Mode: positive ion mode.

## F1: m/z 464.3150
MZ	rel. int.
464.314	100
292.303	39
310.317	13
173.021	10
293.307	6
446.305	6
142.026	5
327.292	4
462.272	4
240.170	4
Mass differences fit H2O to 446.305. Fragment formulas: 292.303 C20H38N+, 173.021 C3H10O6P+. A weak lead: LPE O-18:2, C23H46NO6P, [M+H]+. Confidence 0.58. It comes off at 476 s.

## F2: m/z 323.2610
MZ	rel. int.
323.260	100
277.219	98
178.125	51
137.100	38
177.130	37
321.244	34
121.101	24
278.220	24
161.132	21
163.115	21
Mass differences fit C2H6O to 277.219. Tentative composition C20H35O3+. This scan alone may not settle the call. Confidence 0.88. It comes off at 477 s.

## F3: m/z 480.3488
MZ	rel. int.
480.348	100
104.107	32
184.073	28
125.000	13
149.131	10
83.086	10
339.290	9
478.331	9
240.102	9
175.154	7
Assigned ions: 184.073 C5H15NO4P+, 125.000 C2H6O4P+, 104.107 C5H14NO+. C24H51NO6P+; most likely C24H50NO6P as [M+H]+. No structure assigned. Class: Glycerophospholipids. Confidence 0.75. It comes off at 477 s.

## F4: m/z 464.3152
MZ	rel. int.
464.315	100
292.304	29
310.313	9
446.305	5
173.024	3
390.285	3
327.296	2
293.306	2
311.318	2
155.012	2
Mass differences fit H2O to 446.305. A weak lead: LPE O-18:2, C23H46NO6P, [M+H]+. This scan alone may not settle the call. Confidence 0.52. It comes off at 478 s.

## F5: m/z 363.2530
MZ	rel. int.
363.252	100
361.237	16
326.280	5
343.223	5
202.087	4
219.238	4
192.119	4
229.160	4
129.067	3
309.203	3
Tentative composition C22H35O4+. This scan alone may not settle the call. It comes off at 478 s.

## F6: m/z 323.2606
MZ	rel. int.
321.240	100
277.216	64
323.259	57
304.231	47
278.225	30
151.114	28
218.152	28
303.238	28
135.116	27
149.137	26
Tentative composition C20H35O3+. It comes off at 478 s.

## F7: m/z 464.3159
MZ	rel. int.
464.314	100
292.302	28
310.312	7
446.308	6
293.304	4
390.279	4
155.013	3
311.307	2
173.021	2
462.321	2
Mass differences fit H2O to 446.308. A weak lead: LPE O-18:2, C23H46NO6P, [M+H]+. This scan alone may not settle the call. Confidence 0.52. It comes off at 479 s.

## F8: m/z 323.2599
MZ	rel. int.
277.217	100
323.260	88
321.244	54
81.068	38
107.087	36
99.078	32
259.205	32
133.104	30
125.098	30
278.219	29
Mass differences fit C2H6O to 277.217. Tentative composition C20H35O3+. It comes off at 479 s.

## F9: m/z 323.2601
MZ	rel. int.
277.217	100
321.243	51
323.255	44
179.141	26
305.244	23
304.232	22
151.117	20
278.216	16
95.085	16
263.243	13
Mass differences fit C2H6O to 277.217. Fragment formulas: 277.217 C18H29O2+, 95.085 C7H11+. Tentative composition C20H35O3+. It comes off at 480 s.

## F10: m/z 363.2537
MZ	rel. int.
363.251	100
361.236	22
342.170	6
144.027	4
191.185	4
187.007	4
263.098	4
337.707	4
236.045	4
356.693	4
Tentative composition C22H35O4+. This scan alone may not settle the call. It comes off at 480 s.

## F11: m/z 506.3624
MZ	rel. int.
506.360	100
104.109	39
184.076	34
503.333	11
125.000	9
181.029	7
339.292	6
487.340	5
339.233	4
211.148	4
Peaks explained: 339.292 C21H39O3+, 125.000 C2H6O4P+, 104.109 C5H14NO+. C26H53NO6P+; most likely C26H52NO6P as [M+H]+. No structure assigned. Class: Glycerophospholipids. Confidence 0.71. It comes off at 483 s.

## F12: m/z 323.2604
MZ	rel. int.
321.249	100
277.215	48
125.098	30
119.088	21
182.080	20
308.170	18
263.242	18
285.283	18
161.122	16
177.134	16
Mass differences fit C2H4O2 to 263.242. Tentative composition C20H35O3+. This scan alone may not settle the call. Some main peaks are unassigned, so the spectrum may be mixed. It comes off at 484 s.

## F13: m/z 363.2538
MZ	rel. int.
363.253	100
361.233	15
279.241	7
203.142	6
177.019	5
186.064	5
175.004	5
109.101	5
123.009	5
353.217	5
Tentative composition C22H35O4+. This scan alone may not settle the call. It comes off at 485 s.

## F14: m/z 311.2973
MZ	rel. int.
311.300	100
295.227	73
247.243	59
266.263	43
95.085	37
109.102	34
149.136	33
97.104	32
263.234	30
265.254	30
Mass differences fit C2H6O to 265.254. Tentative composition C20H39O2+. This scan alone may not settle the call. Some main peaks are unassigned, so the spectrum may be mixed. It comes off at 485 s.

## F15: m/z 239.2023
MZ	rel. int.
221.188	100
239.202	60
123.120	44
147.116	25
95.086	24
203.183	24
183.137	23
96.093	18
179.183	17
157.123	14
Mass differences fit 2 H2O to 203.183, C2H4O2 to 179.183. Fragment formulas: 157.123 C9H17O2+, 95.086 C7H11+. Tentative composition C15H27O2+. It comes off at 487 s.

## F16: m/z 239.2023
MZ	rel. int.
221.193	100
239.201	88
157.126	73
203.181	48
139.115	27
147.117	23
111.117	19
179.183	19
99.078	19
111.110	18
Mass differences fit H2O to 221.193, 2 H2O to 203.181, C2H4O2 to 179.183. Main product ions: 221.193 C15H25O+, 203.181 C15H23+, 111.117 C8H15+. Tentative composition C15H27O2+. It comes off at 488 s.

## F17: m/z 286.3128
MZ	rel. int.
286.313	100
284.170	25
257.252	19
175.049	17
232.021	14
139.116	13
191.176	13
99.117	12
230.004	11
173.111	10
Tentative composition C18H40NO+. This scan alone may not settle the call. It comes off at 489 s.

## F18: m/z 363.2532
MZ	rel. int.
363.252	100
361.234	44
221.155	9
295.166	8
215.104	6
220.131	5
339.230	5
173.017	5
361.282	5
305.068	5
Tentative composition C22H35O4+. This scan alone may not settle the call. It comes off at 490 s.

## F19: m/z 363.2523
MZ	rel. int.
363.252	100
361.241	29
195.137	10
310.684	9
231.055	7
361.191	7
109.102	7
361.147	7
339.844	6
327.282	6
Tentative composition C22H35O4+. This scan alone may not settle the call. It comes off at 491 s.

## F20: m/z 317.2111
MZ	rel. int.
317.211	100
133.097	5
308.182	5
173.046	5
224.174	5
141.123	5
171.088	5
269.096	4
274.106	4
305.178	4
Tentative composition C20H29O3+. This scan alone may not settle the call. It comes off at 492 s.

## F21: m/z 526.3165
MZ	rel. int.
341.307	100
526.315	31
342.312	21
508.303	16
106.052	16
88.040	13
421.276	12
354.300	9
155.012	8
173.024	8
Probably LPS 18:0, C24H48NO9P, as [M+H]+. Confidence 0.75. It comes off at 492 s.

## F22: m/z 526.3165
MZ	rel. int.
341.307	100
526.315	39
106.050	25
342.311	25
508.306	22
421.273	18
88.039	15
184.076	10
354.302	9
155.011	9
Mass differences fit H2O to 508.306. Probably LPS 18:0, C24H48NO9P, as [M+H]+. Confidence 0.77. It comes off at 493 s.

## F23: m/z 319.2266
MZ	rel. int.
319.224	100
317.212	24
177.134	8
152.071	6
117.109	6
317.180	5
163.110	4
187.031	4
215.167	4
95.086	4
Ion formula C18H32NaO3+; adduct and structure open. Another ion of the same compound would help confirm this. It comes off at 494 s.

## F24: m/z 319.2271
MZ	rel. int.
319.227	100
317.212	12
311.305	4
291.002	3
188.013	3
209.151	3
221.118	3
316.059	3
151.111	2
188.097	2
Tentative composition C20H31O3+. This scan alone may not settle the call. It comes off at 496 s.

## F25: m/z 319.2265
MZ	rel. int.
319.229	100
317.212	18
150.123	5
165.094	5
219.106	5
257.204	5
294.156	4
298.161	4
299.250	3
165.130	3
Tentative composition C20H31O3+. This scan alone may not settle the call. It comes off at 497 s.

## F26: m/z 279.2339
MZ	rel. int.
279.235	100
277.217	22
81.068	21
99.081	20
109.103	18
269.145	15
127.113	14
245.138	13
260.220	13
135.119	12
Ion formula C18H31O2+; adduct and structure open. This scan alone may not settle the call. It comes off at 497 s.

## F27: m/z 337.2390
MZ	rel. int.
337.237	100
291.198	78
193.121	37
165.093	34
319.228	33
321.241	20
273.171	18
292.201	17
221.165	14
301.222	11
Mass differences fit H2O to 319.228, 2 H2O to 301.222, C2H6O to 291.198. Fragments: 291.198 C18H27O3+, 165.093 C10H13O2+. Tentative composition C20H33O4+. It comes off at 497 s.

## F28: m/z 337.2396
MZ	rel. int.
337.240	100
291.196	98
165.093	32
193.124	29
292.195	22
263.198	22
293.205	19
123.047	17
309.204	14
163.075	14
Mass differences fit C2H6O to 291.196. Tentative composition C20H33O4+. This scan alone may not settle the call. Confidence 0.84. It comes off at 498 s.

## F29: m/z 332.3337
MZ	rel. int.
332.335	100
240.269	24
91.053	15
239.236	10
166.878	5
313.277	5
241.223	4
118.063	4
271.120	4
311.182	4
Assigned ions: 240.269 C16H34N+, 91.053 C7H7+. [M]+ of C23H42N; a weak lead is Benzyl-dimethyl-tetradecylammonium, CCCCCCCCCCCCCC[N+](C)(C)Cc1ccccc1 or something close to it. It comes off at 499 s.

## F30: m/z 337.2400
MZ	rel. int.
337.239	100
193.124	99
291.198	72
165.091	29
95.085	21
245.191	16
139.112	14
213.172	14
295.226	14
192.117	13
Mass differences fit C2H6O to 291.198. Peaks explained: 291.198 C18H27O3+, 193.124 C12H17O2+, 165.091 C10H13O2+. Tentative composition C20H33O4+. Confidence 0.86. It comes off at 499 s.

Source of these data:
Organism: Mus musculus
Acquired on: maXis
Preparation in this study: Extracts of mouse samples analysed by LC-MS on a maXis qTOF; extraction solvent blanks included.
Genotype: Cd8a knockout
Model: MUP-uPA
Project: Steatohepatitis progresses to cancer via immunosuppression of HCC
